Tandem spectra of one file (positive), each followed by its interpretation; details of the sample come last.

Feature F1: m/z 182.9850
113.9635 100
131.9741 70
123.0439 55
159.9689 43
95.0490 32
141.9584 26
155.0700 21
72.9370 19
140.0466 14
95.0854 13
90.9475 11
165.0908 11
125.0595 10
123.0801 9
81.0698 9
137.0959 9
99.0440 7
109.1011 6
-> Probably not a sample metabolite as such: iron adduct ion, FeC5H7N2O2+. (p = 0.88). RT 3 s.

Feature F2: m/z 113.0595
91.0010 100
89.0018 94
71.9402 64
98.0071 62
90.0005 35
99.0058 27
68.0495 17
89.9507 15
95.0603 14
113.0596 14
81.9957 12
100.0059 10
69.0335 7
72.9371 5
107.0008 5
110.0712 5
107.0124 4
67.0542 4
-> Best ion formula, uncertain: C6H9O2+. Some main peaks are unassigned, so the spectrum may be mixed. RT 14 s.

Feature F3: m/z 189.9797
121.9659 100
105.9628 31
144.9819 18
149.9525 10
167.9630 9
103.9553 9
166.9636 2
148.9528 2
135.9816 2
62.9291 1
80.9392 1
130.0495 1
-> Reads as inorganic or metal-containing ion. (p = 0.80). RT 20 s.

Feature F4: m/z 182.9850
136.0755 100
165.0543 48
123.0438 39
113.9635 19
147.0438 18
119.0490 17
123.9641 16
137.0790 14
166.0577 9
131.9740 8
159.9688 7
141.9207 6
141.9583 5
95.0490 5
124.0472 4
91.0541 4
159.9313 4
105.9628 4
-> Probably not a sample metabolite as such: iron adduct ion, FeC5H7N2O2+. A better scan would help confirm this. (p = 0.76). RT 22 s.

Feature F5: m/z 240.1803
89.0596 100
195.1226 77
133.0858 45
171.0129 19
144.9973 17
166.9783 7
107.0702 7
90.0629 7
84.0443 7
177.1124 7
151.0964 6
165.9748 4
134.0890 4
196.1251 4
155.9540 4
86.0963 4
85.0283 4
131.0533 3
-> Likely formula C10H22O5 ([M+NH4]+, ion C10H26NO5+). (p = 0.75). RT 24 s.
Annotated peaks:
- 89.0596 C4H9O2+ loss of C6H17NO3
- 107.0702 C4H11O3+ loss of C6H15NO2
- 151.0964 C6H15O4+ loss of C4H11NO
- 177.1124 C8H17O4+ loss of C2H9NO
- 195.1226 C8H19O5+ loss of C2H7N
Possible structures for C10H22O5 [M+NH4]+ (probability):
- 0.20 3,6,9,12-Tetraoxatetradecan-1-ol, CCOCCOCCOCCOCCO
- 0.80 none of these

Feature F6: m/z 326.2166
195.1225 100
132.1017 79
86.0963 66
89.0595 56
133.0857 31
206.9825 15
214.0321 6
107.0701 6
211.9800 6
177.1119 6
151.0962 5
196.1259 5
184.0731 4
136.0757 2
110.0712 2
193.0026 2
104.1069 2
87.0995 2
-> Best ion formula, uncertain: C14H32NO7+. Another ion of the same compound would help confirm this. (p = 0.73). RT 25 s.
Annotated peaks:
- 86.0963 C5H12N+
- 89.0595 C4H9O2+
- 107.0701 C4H11O3+
- 132.1017 C6H14NO2+ loss of C8H18O5
- 133.0857 C6H13O3+ loss of C8H19NO4
- 151.0962 C6H15O4+ loss of C8H17NO3
- 177.1119 C8H17O4+ loss of C6H15NO3
- 195.1225 C8H19O5+ loss of C6H13NO2

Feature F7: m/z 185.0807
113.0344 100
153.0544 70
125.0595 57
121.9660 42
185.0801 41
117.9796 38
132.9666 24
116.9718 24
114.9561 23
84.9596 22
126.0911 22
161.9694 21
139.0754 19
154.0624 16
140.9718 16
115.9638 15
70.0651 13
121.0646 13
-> Neutral losses: CH4O to 153.0544, CH2O2 to 139.0754, C2H4O2 to 125.0595, CH2O2 + H2O to 121.0646. By mass alone: 153.0544 C8H9O3+, 139.0754 C8H11O2+, 125.0595 C7H9O2+, 121.0646 C8H9O+, 113.0344 C4H5N2O2+. RT 26 s.

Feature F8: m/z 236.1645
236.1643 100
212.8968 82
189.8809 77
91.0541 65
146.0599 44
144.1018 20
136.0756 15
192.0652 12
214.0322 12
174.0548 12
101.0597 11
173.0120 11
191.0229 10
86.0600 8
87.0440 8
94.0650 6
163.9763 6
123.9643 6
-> The ion is C14H22NO2+. A better scan would help confirm this. Some main peaks are unassigned, so the spectrum may be mixed. RT 28 s.

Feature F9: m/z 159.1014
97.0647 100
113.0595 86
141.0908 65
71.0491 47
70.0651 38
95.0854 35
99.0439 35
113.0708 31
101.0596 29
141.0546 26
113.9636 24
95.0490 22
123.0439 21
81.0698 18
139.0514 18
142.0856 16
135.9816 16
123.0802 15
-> Neutral losses: H2O to 141.0908, 2 H2O to 123.0802, C2H6O to 113.0595, CH2O2 + H2O to 95.0854. By mass alone: 141.0908 C8H13O2+, 113.0708 C5H9N2O+, 113.0595 C6H9O2+, 101.0596 C5H9O2+, 99.0439 C5H7O2+, 97.0647 C6H9O+, 95.0854 C7H11+, 81.0698 C6H9+, 71.0491 C4H7O+. RT 30 s.

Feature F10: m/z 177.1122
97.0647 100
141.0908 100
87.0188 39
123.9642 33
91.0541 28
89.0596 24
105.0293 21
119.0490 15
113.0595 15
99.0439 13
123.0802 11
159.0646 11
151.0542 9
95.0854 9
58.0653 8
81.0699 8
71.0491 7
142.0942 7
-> Likely formula C8H16O4 ([M+H]+, ion C8H17O4+). (p = 0.83). RT 30 s.
Annotated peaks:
- 71.0491 C4H7O+ loss of C4H10O3
- 81.0699 C6H9+ loss of C2H8O4
- 89.0596 C4H9O2+ loss of C4H8O2
- 91.0541 C7H7+ loss of CH10O4
- 95.0854 C7H11+ loss of CH6O4
- 97.0647 C6H9O+ loss of C2H8O3
- 99.0439 C5H7O2+ loss of C3H10O2
- 113.0595 C6H9O2+ loss of C2H8O2
- 123.0802 C8H11O+ loss of 3 H2O
- 141.0908 C8H13O2+ loss of 2 H2O
Possible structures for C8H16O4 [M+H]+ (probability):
- 0.31 2-(2-hydroxypropyl)-6-methyl-1,3-dioxan-4-ol, CC(O)CC1OC(C)CC(O)O1
- 0.06 6-(2-hydroxypropyl)-2-methyl-1,3-dioxan-4-ol, CC(O)CC1CC(O)OC(C)O1
- 0.05 2,3,5,6-tetramethyl-1,4-dioxane-2,5-diol, CC1OC(C)(O)C(C)OC1(C)O
- 0.58 none of these

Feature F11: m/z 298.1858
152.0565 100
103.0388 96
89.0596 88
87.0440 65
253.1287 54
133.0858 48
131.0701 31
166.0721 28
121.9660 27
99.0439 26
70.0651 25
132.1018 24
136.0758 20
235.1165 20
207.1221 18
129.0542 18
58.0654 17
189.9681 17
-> The ion is C12H28NO7+. A better scan would help confirm this. (p = 0.94). RT 32 s.
Annotated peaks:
- 87.0440 C4H7O2+
- 89.0596 C4H9O2+
- 99.0439 C5H7O2+ loss of C7H21NO5
- 103.0388 C4H7O3+ loss of C8H21NO4
- 129.0542 C6H9O3+ loss of C6H19NO4
- 131.0701 C6H11O3+ loss of C6H17NO4
- 133.0858 C6H13O3+ loss of C6H15NO4
- 207.1221 C9H19O5+ loss of C3H9NO2
- 235.1165 C10H19O6+ loss of C2H9NO
- 253.1287 C10H21O7+ loss of C2H7N

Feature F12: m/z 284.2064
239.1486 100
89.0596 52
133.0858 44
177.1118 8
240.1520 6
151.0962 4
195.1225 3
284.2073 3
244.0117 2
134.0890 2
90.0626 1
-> [M+NH4]+ of C12H26O6; best candidate, uncertain: 3,6,9,12,15-Pentaoxaheptadecan-1-ol, CCOCCOCCOCCOCCOCCO. Likely class: Organooxygen compounds. (p = 0.55). RT 34 s.
Annotated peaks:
- 89.0596 C4H9O2+ loss of C8H21NO4
- 133.0858 C6H13O3+ loss of C6H17NO3
- 151.0962 C6H15O4+ loss of C6H15NO2
- 239.1486 C10H23O6+ loss of C2H7N
- 284.2073 C12H30NO6+ (precursor)
Possible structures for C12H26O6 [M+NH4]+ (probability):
- 0.55 3,6,9,12,15-Pentaoxaheptadecan-1-ol, CCOCCOCCOCCOCCOCCO
- 0.45 none of these

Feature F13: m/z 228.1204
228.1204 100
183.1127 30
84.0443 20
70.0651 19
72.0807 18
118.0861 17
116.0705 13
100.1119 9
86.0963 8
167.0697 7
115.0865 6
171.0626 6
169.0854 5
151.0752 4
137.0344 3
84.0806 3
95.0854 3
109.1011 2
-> The ion is C9H19NNaO4+. Another ion of the same compound would help confirm this. (p = 0.96). RT 36 s.
Annotated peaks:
- 70.0651 C4H8N+ loss of C5H11NaO4
- 72.0807 C4H10N+ loss of C5H9NaO4
- 84.0443 C4H6NO+ loss of C5H13NaO3
- 84.0806 C5H10N+ loss of C4H9NaO4
- 86.0963 C5H12N+ loss of C4H7NaO4
- 95.0854 C7H11+ loss of C2H8NNaO4
- 100.1119 C6H14N+ loss of C3H5NaO4
- 109.1011 C8H13+ loss of CH6NNaO4
- 116.0705 C5H10NO2+ loss of C4H9NaO2
- 118.0861 C5H12NO2+ loss of C4H7NaO2
- 151.0752 C9H11O2+ loss of H8NNaO2
- 169.0854 C9H13O3+ loss of H6NNaO
- 171.0626 C6H12NaO4+ loss of C3H7N
- 228.1204 C9H19NNaO4+ (precursor)

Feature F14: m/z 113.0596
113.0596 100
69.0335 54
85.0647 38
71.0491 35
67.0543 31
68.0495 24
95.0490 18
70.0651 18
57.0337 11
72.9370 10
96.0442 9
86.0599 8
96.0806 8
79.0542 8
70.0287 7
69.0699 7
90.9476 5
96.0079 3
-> Neutral losses: H2O to 95.0490, CO to 85.0647, C2H2O to 71.0491, CH2O2 to 67.0543. By mass alone: 95.0490 C6H7O+, 85.0647 C5H9O+, 79.0542 C6H7+, 71.0491 C4H7O+, 70.0287 C3H4NO+, 69.0699 C5H9+, 69.0335 C4H5O+, 68.0495 C4H6N+, 67.0543 C5H7+, 57.0337 C3H5O+. RT 39 s.

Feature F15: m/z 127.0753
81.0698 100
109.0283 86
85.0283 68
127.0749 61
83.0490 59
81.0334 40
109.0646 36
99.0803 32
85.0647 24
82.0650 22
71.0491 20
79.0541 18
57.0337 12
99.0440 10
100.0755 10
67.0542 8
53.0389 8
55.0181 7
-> Likely formula C7H10O2 ([M+H]+, ion C7H11O2+). (p = 0.80). RT 40 s.
Annotated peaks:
- 53.0389 C4H5+ loss of C3H6O2
- 55.0181 C3H3O+ loss of C4H8O
- 57.0337 C3H5O+ loss of C4H6O
- 67.0542 C5H7+ loss of C2H4O2
- 71.0491 C4H7O+ loss of C3H4O
- 79.0541 C6H7+ loss of CH4O2
- 81.0334 C5H5O+ loss of C2H6O
- 81.0698 C6H9+ loss of CH2O2
- 83.0490 C5H7O+ loss of C2H4O
- 85.0283 C4H5O2+ loss of C3H6
- 85.0647 C5H9O+ loss of C2H2O
- 99.0440 C5H7O2+ loss of C2H4
- 99.0803 C6H11O+ loss of CO
- 109.0646 C7H9O+ loss of H2O
- 127.0749 C7H11O2+ (precursor)

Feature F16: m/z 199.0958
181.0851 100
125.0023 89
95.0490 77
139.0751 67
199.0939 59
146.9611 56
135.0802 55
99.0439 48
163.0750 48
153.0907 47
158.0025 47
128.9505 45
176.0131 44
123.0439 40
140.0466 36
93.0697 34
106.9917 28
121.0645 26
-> Neutral losses: H2O to 181.0851, 2 H2O to 163.0750, C2H4O2 to 139.0751, CH2O2 + H2O to 135.0802. By mass alone: 135.0802 C9H11O+, 123.0439 C7H7O2+, 121.0645 C8H9O+, 99.0439 C5H7O2+, 95.0490 C6H7O+, 93.0697 C7H9+. RT 43 s.

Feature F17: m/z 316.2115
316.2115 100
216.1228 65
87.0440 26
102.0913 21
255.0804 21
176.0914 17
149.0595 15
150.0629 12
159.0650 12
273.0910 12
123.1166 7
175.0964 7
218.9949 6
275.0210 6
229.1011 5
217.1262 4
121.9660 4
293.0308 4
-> Likely formula C16H29NO5 ([M+H]+, ion C16H30NO5+). (p = 0.83). RT 45 s.
Annotated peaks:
- 87.0440 C4H7O2+
- 102.0913 C5H12NO+
- 123.1166 C9H15+ loss of C7H15NO5
- 149.0595 C9H9O2+ loss of C7H21NO3
- 159.0650 C7H11O4+ loss of C9H19NO
- 175.0964 C8H15O4+ loss of C8H15NO
- 176.0914 C7H14NO4+ loss of C9H16O
- 216.1228 C10H18NO4+ loss of C6H12O
- 316.2115 C16H30NO5+ (precursor)
Possible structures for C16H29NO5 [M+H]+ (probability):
- 0.38 COC(=O)CCC(=O)OCCN1C(C)(C)CC(O)CC1(C)C
- 0.22 C=C(CC(=O)OC)OOCCN1C(C)(C)CC(O)CC1(C)C
- 0.40 none of these

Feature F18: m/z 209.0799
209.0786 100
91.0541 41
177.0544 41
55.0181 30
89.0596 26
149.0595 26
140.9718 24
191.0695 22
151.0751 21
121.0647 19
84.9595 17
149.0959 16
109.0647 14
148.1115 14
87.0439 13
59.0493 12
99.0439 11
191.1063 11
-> Neutral losses: H2O to 191.0695, CH4O to 177.0544, C2H4O2 to 149.0595. By mass alone: 149.0959 C10H13O+, 121.0647 C8H9O+, 109.0647 C7H9O+, 99.0439 C5H7O2+, 91.0541 C7H7+, 89.0596 C4H9O2+, 87.0439 C4H7O2+, 59.0493 C3H7O+, 55.0181 C3H3O+. Commonly read as 91.0541 (benzyl or tropylium), 89.0596 (polyethylene glycol unit), though other structures fit. RT 46 s.

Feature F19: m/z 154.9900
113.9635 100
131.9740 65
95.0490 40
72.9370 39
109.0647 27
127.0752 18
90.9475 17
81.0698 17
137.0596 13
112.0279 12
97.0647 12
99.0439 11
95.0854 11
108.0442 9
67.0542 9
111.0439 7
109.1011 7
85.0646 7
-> Probably not a sample metabolite as such: iron adduct ion, FeC4H7N2O+. (p = 0.89). RT 47 s.

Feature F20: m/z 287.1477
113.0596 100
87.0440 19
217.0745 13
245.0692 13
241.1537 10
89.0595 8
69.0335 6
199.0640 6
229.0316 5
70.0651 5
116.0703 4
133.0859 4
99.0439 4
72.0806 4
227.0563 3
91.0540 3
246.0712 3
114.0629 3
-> [M+H]+ of C14H22O6; best candidate, uncertain: C=C(C)C(=O)OCCOCCOCCOC(=O)C(=C)C. (p = 0.52). RT 50 s.
Annotated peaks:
- 69.0335 C4H5O+
- 87.0440 C4H7O2+
- 89.0595 C4H9O2+ loss of C10H14O4
- 113.0596 C6H9O2+ loss of C8H14O4
Possible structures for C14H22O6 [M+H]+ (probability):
- 0.52 C=C(C)C(=O)OCCOCCOCCOC(=O)C(=C)C
- 0.03 CC=CC(=O)OCCOCCOCCOC(=O)C=CC
- 0.45 none of these

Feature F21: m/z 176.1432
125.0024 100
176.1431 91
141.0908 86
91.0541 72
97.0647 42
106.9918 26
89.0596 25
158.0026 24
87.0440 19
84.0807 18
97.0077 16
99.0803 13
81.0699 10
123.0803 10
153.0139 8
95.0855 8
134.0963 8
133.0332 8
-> Best ion formula, uncertain: C12H18N+. This spectrum alone may not be enough to confirm it. Some main peaks are unassigned, so the spectrum may be mixed. RT 51 s.

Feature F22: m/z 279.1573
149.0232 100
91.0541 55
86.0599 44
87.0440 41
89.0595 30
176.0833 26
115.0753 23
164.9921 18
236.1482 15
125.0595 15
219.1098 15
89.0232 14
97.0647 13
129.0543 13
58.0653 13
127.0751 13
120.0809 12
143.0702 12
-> By mass alone: 143.0702 C7H11O3+, 129.0543 C6H9O3+, 127.0751 C7H11O2+, 125.0595 C7H9O2+, 120.0809 C8H10N+, 115.0753 C6H11O2+, 97.0647 C6H9O+, 91.0541 C7H7+, 89.0595 C4H9O2+, 89.0232 C3H5O3+, 87.0440 C4H7O2+, 86.0599 C4H8NO+, 58.0653 C3H8N+. Commonly read as 91.0541 (benzyl or tropylium), 89.0595 (polyethylene glycol unit), though other structures fit. Formula candidates: C10H24N4O3P+, score 0.14. RT 52 s.

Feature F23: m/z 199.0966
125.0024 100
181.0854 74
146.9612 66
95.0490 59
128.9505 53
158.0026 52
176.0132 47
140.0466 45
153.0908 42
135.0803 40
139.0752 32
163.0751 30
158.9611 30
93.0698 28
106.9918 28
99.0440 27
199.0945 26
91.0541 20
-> Likely formula C10H14O4 ([M+H]+, ion C10H15O4+). (p = 0.81). RT 53 s.
Annotated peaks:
- 91.0541 C7H7+ loss of C3H8O4
- 93.0698 C7H9+ loss of C3H6O4
- 95.0490 C6H7O+ loss of C4H8O3
- 99.0440 C5H7O2+ loss of C5H8O2
- 135.0803 C9H11O+ loss of CH2O2 + H2O
- 139.0752 C8H11O2+ loss of C2H4O2
- 140.0466 C7H8O3+•
- 153.0908 C9H13O2+ loss of CH2O2
- 163.0751 C10H11O2+ loss of 2 H2O
- 181.0854 C10H13O3+ loss of H2O
- 199.0945 C10H15O4+ (precursor)
Possible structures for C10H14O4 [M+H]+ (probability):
- 0.31 1-(2-methyl-5-oxooxolan-2-yl)pentane-1,4-dione, CC(=O)CCC(=O)C1(C)CCC(=O)O1
- 0.04 Stagonolide d, CC1OC(=O)CCC(O)C=CC2OC12
- 0.65 none of these

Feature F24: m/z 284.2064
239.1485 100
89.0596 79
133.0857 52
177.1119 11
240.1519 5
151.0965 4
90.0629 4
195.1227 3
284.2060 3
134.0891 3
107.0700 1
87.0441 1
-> [M+NH4]+ of C12H26O6; best candidate, uncertain: 3,6,9,12,15-Pentaoxaheptadecan-1-ol, CCOCCOCCOCCOCCOCCO. Likely class: Organooxygen compounds. (p = 0.55). RT 55 s.
Annotated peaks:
- 89.0596 C4H9O2+ loss of C8H21NO4
- 133.0857 C6H13O3+ loss of C6H17NO3
- 239.1485 C10H23O6+ loss of C2H7N
- 284.2060 C12H30NO6+ (precursor)
Possible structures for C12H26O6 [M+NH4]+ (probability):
- 0.55 3,6,9,12,15-Pentaoxaheptadecan-1-ol, CCOCCOCCOCCOCCOCCO
- 0.45 none of these

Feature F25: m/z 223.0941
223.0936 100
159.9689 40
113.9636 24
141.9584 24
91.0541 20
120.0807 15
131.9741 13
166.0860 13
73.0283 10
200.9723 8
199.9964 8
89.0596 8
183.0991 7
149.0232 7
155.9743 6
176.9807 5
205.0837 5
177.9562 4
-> Neutral losses: H2O to 205.0837. By mass alone: 120.0807 C8H10N+, 89.0596 C4H9O2+, 73.0283 C3H5O2+. Commonly read as 120.0807 (phenylalanine immonium), 89.0596 (polyethylene glycol unit), though other structures fit. RT 56 s.

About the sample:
Source given for the study: built environment
Instrument: Q Exactive
Setting: teaching building
Surface location: building_door_handle
Method: C18 positive ESI Q Exactive Plus
Material: metal surface swab
Extract: 50% ethanol
Study: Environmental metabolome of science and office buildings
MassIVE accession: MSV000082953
